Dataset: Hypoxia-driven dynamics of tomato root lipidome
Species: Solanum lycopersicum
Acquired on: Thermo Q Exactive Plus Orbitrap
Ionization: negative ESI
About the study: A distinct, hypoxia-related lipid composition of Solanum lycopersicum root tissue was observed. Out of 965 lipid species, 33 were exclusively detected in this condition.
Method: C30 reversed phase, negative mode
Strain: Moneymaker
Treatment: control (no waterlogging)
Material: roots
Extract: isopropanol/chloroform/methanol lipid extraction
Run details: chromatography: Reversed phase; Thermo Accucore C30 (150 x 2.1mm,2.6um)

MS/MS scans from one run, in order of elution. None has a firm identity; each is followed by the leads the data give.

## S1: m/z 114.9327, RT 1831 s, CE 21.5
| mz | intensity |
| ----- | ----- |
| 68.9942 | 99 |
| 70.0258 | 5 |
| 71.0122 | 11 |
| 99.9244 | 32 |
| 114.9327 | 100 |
Likely inorganic or metal-containing ion. A better scan would help confirm this. (p = 0.78) The spectrum may be mixed.

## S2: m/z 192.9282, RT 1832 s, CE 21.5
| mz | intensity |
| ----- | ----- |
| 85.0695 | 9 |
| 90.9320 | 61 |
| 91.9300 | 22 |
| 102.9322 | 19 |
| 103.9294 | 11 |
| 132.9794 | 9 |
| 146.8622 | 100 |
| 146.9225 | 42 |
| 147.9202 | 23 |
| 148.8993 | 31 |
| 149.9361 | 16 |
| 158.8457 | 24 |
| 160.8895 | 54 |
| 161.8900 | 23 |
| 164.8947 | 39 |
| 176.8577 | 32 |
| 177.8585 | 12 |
Likely inorganic or metal-containing ion. (p = 0.80) The spectrum may be mixed.

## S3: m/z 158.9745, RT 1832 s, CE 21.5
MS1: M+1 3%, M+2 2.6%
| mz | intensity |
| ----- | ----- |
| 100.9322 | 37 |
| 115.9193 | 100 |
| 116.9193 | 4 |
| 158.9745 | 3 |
Likely inorganic or metal-containing ion. (p = 0.80)

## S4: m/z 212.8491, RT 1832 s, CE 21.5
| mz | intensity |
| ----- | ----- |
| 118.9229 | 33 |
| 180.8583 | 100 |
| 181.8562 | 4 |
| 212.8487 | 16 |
Likely inorganic or metal-containing ion. (p = 0.80) The spectrum may be mixed.

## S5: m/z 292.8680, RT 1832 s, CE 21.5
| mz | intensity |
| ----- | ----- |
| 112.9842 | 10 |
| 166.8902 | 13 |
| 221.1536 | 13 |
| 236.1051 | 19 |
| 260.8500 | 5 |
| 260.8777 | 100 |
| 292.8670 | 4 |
Likely inorganic or metal-containing ion. (p = 0.80)

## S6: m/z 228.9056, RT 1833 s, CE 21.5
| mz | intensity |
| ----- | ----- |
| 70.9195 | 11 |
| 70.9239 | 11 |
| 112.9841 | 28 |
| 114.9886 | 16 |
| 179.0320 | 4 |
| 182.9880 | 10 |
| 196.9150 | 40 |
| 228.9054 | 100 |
Likely inorganic or metal-containing ion. (p = 0.80)

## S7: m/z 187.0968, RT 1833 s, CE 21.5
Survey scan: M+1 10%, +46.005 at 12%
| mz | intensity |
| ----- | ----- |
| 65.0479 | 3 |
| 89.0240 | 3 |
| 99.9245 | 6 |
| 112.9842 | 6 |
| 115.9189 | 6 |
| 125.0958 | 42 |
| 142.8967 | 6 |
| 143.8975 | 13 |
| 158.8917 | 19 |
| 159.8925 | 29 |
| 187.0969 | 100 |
Likely inorganic or metal-containing ion. A better scan would help confirm this. (p = 0.78)

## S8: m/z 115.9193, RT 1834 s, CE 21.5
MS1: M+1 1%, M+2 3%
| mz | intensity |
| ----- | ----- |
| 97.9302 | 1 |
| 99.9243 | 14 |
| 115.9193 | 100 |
Likely inorganic or metal-containing ion. A better scan would help confirm this. (p = 0.78)

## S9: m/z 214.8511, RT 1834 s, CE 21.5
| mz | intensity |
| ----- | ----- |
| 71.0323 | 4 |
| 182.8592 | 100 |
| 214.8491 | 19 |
Likely inorganic or metal-containing ion. A better scan would help confirm this. (p = 0.78) The spectrum may be mixed.

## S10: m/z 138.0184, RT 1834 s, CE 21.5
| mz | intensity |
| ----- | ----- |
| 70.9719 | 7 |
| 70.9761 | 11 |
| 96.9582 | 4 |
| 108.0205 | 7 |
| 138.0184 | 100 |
Likely inorganic or metal-containing ion. A better scan would help confirm this. (p = 0.78)

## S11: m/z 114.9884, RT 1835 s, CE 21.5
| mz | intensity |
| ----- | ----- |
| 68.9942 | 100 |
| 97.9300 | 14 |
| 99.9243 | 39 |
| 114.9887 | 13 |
Likely inorganic or metal-containing ion. A better scan would help confirm this. (p = 0.78)

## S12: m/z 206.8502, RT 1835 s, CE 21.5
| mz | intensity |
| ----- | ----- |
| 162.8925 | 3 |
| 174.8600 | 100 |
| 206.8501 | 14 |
Likely inorganic or metal-containing ion. (p = 0.80)

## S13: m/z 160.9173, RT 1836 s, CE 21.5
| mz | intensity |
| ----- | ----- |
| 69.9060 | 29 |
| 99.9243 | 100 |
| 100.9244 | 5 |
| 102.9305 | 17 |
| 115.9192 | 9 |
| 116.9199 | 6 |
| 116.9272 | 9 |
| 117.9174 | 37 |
Likely inorganic or metal-containing ion. (p = 0.80) The spectrum may be mixed.

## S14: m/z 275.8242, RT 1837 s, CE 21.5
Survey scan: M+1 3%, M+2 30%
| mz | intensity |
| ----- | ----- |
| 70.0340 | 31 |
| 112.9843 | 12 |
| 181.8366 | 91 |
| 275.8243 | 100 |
Likely inorganic or metal-containing ion. A better scan would help confirm this. (p = 0.78)

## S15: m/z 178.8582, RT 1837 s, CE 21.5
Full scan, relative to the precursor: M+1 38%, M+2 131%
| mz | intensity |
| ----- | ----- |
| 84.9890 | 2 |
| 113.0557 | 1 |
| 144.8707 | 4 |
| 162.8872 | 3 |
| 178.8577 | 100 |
Likely inorganic or metal-containing ion. (p = 0.80)

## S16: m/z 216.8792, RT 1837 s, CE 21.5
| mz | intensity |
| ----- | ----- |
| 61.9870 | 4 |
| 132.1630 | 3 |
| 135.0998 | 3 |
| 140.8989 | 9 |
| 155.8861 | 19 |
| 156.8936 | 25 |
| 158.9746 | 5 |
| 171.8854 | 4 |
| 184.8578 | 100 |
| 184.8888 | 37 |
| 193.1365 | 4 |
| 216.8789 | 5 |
Likely inorganic or metal-containing ion. (p = 0.80) The spectrum may be mixed.

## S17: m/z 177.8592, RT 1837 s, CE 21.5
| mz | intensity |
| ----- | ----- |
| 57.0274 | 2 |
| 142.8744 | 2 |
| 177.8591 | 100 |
Likely inorganic or metal-containing ion. A better scan would help confirm this. (p = 0.78)

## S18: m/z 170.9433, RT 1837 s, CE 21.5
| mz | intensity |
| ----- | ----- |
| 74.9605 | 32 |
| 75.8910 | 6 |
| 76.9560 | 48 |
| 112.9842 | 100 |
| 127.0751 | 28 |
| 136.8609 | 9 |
Likely inorganic or metal-containing ion. (p = 0.80) The spectrum may be mixed.

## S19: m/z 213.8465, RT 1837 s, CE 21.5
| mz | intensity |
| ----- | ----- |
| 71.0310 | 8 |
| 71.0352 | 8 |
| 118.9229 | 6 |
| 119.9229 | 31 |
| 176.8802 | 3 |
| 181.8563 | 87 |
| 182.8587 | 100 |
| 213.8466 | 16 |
Likely inorganic or metal-containing ion. (p = 0.80) The spectrum may be mixed.
